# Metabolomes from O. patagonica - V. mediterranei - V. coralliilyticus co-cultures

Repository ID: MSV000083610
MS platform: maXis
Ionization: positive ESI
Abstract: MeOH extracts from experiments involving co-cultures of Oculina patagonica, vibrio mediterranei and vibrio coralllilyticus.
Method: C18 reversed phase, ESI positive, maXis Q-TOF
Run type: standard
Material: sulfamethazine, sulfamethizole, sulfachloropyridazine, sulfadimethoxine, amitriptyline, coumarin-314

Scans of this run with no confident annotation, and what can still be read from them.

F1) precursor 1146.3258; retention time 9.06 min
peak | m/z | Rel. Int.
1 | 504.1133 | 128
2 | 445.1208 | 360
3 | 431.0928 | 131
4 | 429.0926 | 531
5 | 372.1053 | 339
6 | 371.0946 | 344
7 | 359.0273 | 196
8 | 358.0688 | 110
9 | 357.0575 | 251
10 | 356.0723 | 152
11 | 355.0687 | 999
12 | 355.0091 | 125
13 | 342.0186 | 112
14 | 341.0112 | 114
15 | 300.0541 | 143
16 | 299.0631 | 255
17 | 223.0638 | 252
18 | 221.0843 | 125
Likely siloxane background ion. A better scan would help confirm this.

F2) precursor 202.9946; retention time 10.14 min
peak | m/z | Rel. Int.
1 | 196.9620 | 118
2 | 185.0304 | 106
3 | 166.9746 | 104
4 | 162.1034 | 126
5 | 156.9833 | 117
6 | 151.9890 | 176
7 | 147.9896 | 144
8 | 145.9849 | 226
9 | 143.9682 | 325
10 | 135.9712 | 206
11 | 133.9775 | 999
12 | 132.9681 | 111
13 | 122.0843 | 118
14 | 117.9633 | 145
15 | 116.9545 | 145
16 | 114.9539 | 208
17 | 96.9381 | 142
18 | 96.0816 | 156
Neutral losses: 2 H2O to 166.9746.

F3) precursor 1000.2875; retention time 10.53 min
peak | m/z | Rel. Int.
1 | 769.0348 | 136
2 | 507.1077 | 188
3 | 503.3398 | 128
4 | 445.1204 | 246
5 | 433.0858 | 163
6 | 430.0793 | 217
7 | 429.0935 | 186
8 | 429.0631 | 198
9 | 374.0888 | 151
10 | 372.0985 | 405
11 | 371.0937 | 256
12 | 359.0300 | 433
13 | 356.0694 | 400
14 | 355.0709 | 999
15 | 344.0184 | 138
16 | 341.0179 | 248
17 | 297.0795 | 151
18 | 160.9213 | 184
Likely siloxane background ion. A better scan would help confirm this.
